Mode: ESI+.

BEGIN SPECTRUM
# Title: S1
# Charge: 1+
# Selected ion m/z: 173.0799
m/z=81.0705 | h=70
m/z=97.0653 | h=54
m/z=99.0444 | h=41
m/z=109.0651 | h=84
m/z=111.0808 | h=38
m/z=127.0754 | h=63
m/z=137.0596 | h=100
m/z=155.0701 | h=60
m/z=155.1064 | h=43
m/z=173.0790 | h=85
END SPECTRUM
Precursor loses H2O to 155.0701, 2 H2O to 137.0596, CH2O2 to 127.0754, CH2O2 + H2O to 109.0651. Low-mass fragments fit 127.0754 C7H11O2+, 111.0808 C7H11O+, 109.0651 C7H9O+, 99.0444 C5H7O2+, 97.0653 C6H9O+, 81.0705 C6H9+. tR 49 s.

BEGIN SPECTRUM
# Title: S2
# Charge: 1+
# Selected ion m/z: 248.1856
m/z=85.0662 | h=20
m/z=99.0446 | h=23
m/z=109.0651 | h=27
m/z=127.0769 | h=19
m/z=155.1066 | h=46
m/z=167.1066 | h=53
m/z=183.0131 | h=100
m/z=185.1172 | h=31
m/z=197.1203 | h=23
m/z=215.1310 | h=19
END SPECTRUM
Ion C12H26NO4+, likely [M+NH4]+ of C12H22O4; structure open. Much of the strong signal is not assigned to this ion. tR 52 s.

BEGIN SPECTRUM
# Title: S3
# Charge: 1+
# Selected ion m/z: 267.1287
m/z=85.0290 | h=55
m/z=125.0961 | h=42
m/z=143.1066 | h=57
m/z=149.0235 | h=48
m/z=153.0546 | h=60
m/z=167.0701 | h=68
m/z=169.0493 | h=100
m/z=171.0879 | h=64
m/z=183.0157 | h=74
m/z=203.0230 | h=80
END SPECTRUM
No annotation. tR 55 s.

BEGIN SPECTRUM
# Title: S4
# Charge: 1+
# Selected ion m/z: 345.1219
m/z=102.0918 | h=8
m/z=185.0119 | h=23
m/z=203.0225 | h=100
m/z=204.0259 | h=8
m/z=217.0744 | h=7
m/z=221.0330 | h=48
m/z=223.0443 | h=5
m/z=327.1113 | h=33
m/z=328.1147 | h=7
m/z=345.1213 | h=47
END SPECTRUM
Precursor loses H2O to 327.1113. Low-mass fragments fit 102.0918 C5H12NO+. tR 57 s.

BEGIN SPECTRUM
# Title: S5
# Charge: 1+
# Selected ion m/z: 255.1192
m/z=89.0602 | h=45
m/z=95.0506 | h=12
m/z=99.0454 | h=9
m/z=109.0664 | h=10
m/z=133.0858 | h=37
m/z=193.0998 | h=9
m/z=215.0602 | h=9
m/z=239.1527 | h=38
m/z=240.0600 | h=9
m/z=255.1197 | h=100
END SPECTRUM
Low-mass fragments fit 89.0602 C4H9O2+. tR 54 s.

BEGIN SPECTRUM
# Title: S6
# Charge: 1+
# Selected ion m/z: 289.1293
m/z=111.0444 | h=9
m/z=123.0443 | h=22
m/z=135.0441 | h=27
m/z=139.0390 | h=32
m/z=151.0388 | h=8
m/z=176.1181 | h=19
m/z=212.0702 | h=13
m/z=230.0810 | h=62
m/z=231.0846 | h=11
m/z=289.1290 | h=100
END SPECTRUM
Ion C14H17N4O3+, likely [M+H]+ of C14H16N4O3; structure open. tR 47 s.
Assigned peaks: m/z 111.0444 C6H7O2+; m/z 123.0443 C7H7O2+; m/z 135.0441 C8H7O2+; m/z 139.0390 C7H7O3+; m/z 151.0388 C8H7O3+; m/z 176.1181 C10H14N3+; m/z 212.0702 C13H10NO2+ (CH7N3O lost); m/z 230.0810 C13H12NO3+ (CH5N3 lost); m/z 289.1290 C14H17N4O3+ (precursor)

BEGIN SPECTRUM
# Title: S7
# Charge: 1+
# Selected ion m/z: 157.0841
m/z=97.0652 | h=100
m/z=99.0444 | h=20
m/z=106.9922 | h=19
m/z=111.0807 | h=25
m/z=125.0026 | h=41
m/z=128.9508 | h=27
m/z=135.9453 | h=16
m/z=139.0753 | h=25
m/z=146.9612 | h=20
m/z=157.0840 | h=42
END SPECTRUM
Best ion formula, uncertain: C6H14NaO3+. The call may need more than this one scan. tR 54 s.

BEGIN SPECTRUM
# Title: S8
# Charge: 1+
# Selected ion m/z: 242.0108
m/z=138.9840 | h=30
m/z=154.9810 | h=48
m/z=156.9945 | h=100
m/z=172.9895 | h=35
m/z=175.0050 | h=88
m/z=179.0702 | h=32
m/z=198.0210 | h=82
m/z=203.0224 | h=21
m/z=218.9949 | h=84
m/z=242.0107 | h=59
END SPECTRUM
Likely iron adduct ion: FeC8H12NO4+. tR 53 s.

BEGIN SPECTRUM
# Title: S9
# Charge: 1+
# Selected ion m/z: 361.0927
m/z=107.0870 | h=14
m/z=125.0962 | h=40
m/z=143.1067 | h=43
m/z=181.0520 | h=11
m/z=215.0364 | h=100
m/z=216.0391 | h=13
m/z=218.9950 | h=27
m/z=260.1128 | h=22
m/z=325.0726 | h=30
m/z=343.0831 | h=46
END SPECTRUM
Precursor loses H2O to 343.0831, 2 H2O to 325.0726, C6H10O4 to 215.0364. Low-mass fragments fit 143.1067 C8H15O2+. tR 56 s.

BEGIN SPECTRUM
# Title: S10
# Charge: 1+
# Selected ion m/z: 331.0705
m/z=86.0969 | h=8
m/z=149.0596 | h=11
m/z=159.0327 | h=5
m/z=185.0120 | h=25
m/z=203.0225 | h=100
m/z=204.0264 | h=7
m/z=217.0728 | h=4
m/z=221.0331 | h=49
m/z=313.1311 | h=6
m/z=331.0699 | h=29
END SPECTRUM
Precursor loses C6H10O4 to 185.0120. Low-mass fragments fit 86.0969 C5H12N+. tR 55 s.

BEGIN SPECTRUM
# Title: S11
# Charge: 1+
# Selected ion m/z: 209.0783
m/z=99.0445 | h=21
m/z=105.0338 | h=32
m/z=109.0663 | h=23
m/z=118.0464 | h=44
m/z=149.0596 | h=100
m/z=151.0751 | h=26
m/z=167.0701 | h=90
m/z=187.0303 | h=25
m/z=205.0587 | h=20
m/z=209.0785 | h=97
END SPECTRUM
Ion formula C9H14NaO4+; adduct and structure open. Another ion of the same compound would help confirm this. tR 58 s.

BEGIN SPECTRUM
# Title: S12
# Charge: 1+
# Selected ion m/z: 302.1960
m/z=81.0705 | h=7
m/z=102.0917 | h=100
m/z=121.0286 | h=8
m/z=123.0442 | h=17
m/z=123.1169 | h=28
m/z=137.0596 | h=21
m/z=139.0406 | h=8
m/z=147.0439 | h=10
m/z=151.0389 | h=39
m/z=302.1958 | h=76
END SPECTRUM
Likely CC1(C)CC(OC(=O)CCC(=O)O)CC(C)(C)N1CCO (C15H27NO5, [M+H]+). tR 57 s.
Assigned peaks: m/z 81.0705 C6H9+; m/z 102.0917 C5H12NO+; m/z 121.0286 C7H5O2+; m/z 123.0442 C7H7O2+; m/z 123.1169 C9H15+; m/z 137.0596 C8H9O2+; m/z 147.0439 C9H7O2+; m/z 151.0389 C8H7O3+; m/z 302.1958 C15H28NO5+ (precursor)
Chance of each structure for C15H27NO5 [M+H]+: CC1(C)CC(OC(=O)CCC(=O)O)CC(C)(C)N1CCO: 70%; something else: 30%

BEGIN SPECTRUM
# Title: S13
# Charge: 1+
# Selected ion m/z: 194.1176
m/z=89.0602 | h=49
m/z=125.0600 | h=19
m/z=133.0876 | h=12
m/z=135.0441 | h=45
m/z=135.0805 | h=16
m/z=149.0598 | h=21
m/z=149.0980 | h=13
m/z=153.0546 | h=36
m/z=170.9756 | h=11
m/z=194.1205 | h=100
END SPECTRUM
Precursor loses C2H7N to 149.0598, C3H9N to 135.0441. Low-mass fragments fit 125.0600 C7H9O2+, 89.0602 C4H9O2+. tR 51 s.

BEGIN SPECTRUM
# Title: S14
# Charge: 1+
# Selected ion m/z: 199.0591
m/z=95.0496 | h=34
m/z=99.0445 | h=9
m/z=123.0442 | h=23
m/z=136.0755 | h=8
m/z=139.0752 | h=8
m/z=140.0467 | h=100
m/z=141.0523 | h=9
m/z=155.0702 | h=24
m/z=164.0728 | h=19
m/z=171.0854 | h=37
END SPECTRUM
[M+H]+ of C9H10O5; a weak lead is Syringic acid, COc1cc(C(=O)O)cc(OC)c1O or something close to it. Likely class: Benzene and substituted derivatives. tR 58 s.
Assigned peaks: m/z 95.0496 C6H7O+; m/z 99.0445 C5H7O2+; m/z 123.0442 C7H7O2+ (C2H4O3 lost); m/z 140.0467 C7H8O3+•; m/z 155.0702 C8H11O3+ (CO2 lost)
Chance of each structure for C9H10O5 [M+H]+: Syringic acid, COc1cc(C(=O)O)cc(OC)c1O: 25%; 3-Hydroxy-4,5-dimethoxybenzoic acid, COc1cc(C(=O)O)cc(O)c1OC: 16%; something else: 59%

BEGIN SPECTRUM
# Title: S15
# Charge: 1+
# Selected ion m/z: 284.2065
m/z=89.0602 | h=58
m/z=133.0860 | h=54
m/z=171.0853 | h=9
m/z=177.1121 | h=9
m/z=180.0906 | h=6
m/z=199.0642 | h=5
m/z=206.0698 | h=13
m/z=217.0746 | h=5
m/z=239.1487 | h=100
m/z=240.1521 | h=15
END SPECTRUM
Ion C12H30NO6+, likely [M+NH4]+ of C12H26O6; structure open. A better scan would help confirm this. tR 60 s.
Assigned peaks: m/z 89.0602 C4H9O2+; m/z 133.0860 C6H13O3+; m/z 239.1487 C10H23O6+ (C2H7N lost)

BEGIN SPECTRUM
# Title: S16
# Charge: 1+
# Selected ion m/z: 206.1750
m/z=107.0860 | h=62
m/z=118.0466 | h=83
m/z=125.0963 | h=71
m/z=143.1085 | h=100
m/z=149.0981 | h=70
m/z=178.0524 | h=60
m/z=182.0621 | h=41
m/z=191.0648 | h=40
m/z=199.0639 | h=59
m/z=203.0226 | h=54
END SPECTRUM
Best ion formula, uncertain: C10H24NO3+. Much of the strong signal is not assigned to this ion. tR 57 s.

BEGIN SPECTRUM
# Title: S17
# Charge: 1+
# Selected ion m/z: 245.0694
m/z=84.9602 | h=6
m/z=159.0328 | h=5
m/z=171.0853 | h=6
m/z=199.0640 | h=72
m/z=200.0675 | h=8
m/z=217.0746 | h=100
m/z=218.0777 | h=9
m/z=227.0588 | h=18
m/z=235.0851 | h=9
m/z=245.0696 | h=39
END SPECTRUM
Reads as metal adduct ion. tR 58 s.

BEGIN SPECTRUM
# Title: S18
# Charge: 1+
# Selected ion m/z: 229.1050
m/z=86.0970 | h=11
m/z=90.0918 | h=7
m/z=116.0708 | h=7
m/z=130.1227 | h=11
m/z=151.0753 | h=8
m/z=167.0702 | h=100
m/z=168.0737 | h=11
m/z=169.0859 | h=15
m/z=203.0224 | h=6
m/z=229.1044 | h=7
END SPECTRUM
Low-mass fragments fit 90.0918 C4H12NO+, 86.0970 C5H12N+. tR 53 s.

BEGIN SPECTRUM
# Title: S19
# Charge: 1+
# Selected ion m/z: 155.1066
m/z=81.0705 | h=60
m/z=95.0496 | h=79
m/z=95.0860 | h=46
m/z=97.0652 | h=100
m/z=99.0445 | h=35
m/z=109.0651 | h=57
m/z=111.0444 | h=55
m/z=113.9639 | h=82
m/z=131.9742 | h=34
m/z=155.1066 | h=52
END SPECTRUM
Ion C9H15O2+, likely [M+H]+ of C9H14O2; structure open. tR 48 s.
Assigned peaks: m/z 81.0705 C6H9+ (C3H6O2 lost); m/z 95.0496 C6H7O+ (C3H8O lost); m/z 95.0860 C7H11+ (C2H4O2 lost); m/z 97.0652 C6H9O+ (C3H6O lost); m/z 99.0445 C5H7O2+ (C4H8 lost); m/z 109.0651 C7H9O+ (C2H6O lost); m/z 111.0444 C6H7O2+ (C3H8 lost); m/z 155.1066 C9H15O2+ (precursor)

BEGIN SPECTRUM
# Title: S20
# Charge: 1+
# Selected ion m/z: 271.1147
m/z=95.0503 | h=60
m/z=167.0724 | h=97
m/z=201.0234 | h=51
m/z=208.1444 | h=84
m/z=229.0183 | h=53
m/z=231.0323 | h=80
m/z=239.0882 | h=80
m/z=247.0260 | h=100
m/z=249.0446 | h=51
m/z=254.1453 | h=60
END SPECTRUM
Precursor loses CH4O to 239.0882. tR 48 s.

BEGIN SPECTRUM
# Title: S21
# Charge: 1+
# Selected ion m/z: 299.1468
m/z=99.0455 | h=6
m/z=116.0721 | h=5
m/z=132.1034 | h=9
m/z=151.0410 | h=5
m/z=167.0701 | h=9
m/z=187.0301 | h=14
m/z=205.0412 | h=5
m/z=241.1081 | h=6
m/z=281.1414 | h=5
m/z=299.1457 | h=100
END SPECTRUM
No confident match or formula. tR 48 s.

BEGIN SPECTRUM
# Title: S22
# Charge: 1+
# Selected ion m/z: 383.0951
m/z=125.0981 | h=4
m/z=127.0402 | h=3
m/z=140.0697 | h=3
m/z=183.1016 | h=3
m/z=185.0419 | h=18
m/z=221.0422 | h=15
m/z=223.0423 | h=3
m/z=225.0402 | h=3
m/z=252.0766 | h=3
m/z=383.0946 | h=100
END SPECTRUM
Ion C15H20NaO10+, likely [M+Na]+ of C15H20O10; structure open. tR 57 s.
Assigned peaks: m/z 183.1016 C10H15O3+; m/z 185.0419 C6H10NaO5+; m/z 221.0422 C9H10NaO5+; m/z 223.0423 C5H12NaO8+; m/z 225.0402 C10H9O6+; m/z 383.0946 C15H20NaO10+ (precursor)

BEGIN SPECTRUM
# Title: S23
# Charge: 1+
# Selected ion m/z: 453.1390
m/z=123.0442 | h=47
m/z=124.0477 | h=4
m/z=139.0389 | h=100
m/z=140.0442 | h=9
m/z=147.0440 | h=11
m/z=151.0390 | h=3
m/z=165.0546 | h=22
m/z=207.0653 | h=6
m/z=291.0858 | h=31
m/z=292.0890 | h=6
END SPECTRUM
[M+H]+ of C21H24O11; a weak lead is Catechin 7-O-glucopyranoside, OCC1OC(Oc2cc(O)c3c(c2)OC(c2ccc(O)c(O)c2)C(O)C3)C(O)C(O)C1O or something close to it. Likely class: Flavonoids. tR 60 s.
Assigned peaks: m/z 123.0442 C7H7O2+; m/z 139.0389 C7H7O3+; m/z 147.0440 C9H7O2+; m/z 165.0546 C9H9O3+; m/z 207.0653 C11H11O4+; m/z 291.0858 C15H15O6+
Chance of each structure for C21H24O11 [M+H]+: Catechin 7-O-glucopyranoside, OCC1OC(Oc2cc(O)c3c(c2)OC(c2ccc(O)c(O)c2)C(O)C3)C(O)C(O)C1O: 50%; Catechin-5-O-glucoside, OCC1OC(Oc2cc(O)cc3c2CC(O)C(c2ccc(O)c(O)c2)O3)C(O)C(O)C1O: 17%; Catechin 4'-O-glucopyranoside, OCC1OC(Oc2ccc(C3Oc4cc(O)cc(O)c4CC3O)cc2O)C(O)C(O)C1O: 7%; Catechin 3'-glucoside, OCC1OC(Oc2cc(C3Oc4cc(O)cc(O)c4CC3O)ccc2O)C(O)C(O)C1O: 5%; something else: 21%

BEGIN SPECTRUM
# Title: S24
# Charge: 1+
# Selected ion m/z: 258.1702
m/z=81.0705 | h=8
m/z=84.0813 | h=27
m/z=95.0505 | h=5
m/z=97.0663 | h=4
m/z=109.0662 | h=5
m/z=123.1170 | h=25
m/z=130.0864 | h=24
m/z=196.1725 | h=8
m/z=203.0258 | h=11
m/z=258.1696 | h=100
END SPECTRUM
Best ion formula, uncertain: C13H24NO4+. A better scan would help confirm this. tR 53 s.
Assigned peaks: m/z 81.0705 C6H9+; m/z 84.0813 C5H10N+; m/z 123.1170 C9H15+; m/z 130.0864 C6H12NO2+; m/z 258.1696 C13H24NO4+ (precursor)

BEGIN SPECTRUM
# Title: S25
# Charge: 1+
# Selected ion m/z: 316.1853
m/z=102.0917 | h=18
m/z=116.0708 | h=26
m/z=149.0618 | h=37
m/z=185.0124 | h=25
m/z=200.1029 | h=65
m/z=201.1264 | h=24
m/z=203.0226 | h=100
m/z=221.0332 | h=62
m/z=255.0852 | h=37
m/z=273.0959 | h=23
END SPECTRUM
Best ion formula, uncertain: C14H26N3O5+. Much of the strong signal is not assigned to this ion. tR 55 s.

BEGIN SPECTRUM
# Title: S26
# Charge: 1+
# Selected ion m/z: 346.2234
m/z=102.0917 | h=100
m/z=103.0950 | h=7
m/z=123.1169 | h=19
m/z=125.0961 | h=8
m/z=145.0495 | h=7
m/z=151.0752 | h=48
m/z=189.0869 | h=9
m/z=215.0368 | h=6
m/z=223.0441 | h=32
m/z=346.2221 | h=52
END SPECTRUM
Best ion formula, uncertain: C17H32NO6+. A better scan would help confirm this. tR 60 s.
Assigned peaks: m/z 102.0917 C5H12NO+; m/z 123.1169 C9H15+; m/z 145.0495 C6H9O4+; m/z 151.0752 C9H11O2+; m/z 346.2221 C17H32NO6+ (precursor)
Chance of each structure for C17H31NO6 [M+H]+: CC1(C)CC(OC(=O)CCC(=O)OCCO)CC(C)(C)N1CCO (in silico): 10%; CC1(C)CC(OCCOC(=O)CCC(=O)O)CC(C)(C)N1CCO (in silico): 3%; something else: 87%

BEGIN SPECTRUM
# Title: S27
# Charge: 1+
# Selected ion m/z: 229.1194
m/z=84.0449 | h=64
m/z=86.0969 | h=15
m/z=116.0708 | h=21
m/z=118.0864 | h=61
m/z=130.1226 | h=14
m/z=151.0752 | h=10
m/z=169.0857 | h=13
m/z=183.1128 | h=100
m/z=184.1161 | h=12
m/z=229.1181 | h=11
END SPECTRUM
Best ion formula, uncertain: C10H17N2O4+. A better scan would help confirm this. tR 59 s.
Assigned peaks: m/z 84.0449 C4H6NO+; m/z 86.0969 C5H12N+; m/z 116.0708 C5H10NO2+; m/z 118.0864 C5H12NO2+; m/z 130.1226 C7H16NO+ (C3HNO3 lost); m/z 151.0752 C9H11O2+ (CH6N2O2 lost); m/z 169.0857 C9H13O3+ (CH4N2O lost); m/z 183.1128 C9H15N2O2+ (CH2O2 lost); m/z 229.1181 C10H17N2O4+ (precursor)

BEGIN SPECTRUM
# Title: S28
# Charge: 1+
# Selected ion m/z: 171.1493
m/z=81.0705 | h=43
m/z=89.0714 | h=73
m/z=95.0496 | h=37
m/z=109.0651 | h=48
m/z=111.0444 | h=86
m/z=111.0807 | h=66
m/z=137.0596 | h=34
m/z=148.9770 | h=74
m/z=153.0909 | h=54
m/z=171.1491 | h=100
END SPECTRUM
Best ion formula, uncertain: C9H19N2O+. The call may need more than this one scan. Much of the strong signal is not assigned to this ion. tR 51 s.

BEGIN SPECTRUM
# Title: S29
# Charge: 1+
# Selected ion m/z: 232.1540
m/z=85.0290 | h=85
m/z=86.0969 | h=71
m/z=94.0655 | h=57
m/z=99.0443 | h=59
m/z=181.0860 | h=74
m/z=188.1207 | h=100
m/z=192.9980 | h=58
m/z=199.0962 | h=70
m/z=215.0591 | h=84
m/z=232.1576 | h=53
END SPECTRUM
Precursor loses C6H10O4 to 86.0969. Low-mass fragments fit 99.0443 C5H7O2+, 86.0969 C5H12N+, 85.0290 C4H5O2+. tR 48 s.

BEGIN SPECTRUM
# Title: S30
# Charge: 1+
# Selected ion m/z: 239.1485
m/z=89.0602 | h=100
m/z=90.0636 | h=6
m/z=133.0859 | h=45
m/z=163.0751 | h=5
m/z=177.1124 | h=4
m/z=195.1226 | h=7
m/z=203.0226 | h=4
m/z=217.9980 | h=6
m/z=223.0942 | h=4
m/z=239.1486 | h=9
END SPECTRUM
Likely pentaethylene glycol, OCCOCCOCCOCCOCCO (C10H22O6, [M+H]+). Likely class: Organooxygen compounds. tR 56 s.
Assigned peaks: m/z 89.0602 C4H9O2+ (*CCOCCO); m/z 133.0859 C6H13O3+ (*CCOCCOCCO); m/z 195.1226 C8H19O5+ (C2H4O lost); m/z 239.1486 C10H23O6+ (precursor)
Chance of each structure for C10H22O6 [M+H]+: pentaethylene glycol, OCCOCCOCCOCCOCCO: 76%; something else: 24%

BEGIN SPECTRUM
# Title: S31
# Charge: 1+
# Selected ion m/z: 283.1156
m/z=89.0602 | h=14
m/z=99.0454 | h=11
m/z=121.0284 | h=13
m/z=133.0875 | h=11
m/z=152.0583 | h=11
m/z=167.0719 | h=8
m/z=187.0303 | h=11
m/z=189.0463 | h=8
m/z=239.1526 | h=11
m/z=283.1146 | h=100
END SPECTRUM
Low-mass fragments fit 89.0602 C4H9O2+. tR 49 s.

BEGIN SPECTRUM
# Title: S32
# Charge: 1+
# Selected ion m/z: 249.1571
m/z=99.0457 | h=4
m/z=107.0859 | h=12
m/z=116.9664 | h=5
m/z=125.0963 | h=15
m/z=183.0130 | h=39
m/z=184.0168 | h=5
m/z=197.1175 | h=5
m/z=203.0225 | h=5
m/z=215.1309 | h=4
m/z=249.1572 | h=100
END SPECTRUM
Ion formula C12H22N2NaO2+; adduct and structure open. A better scan would help confirm this. tR 57 s.

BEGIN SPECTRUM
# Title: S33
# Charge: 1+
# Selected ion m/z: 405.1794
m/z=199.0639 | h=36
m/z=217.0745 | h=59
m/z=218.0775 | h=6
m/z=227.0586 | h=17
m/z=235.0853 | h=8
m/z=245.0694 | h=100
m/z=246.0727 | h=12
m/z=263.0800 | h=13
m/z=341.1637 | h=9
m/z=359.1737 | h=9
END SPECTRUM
Ranked ion formulas (unconfirmed): C16H29N4O6S+, score 0.32. tR 59 s.

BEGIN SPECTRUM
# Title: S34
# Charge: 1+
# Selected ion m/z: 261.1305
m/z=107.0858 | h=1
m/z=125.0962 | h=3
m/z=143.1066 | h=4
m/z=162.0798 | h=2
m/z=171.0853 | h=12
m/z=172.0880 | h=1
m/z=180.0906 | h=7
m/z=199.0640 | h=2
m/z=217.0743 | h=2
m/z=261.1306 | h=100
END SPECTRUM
Ion formula C10H22NaO6+; adduct and structure open. Another ion of the same compound would help confirm this. tR 58 s.

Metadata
Source given for the study: environmental samples
Acquired on: Q-Exactive
Preparation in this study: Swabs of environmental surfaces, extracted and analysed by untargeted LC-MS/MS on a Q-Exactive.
Setting: human habitat
Material: environmental swab
Dataset: MS Human Habitat Group 2
Keywords: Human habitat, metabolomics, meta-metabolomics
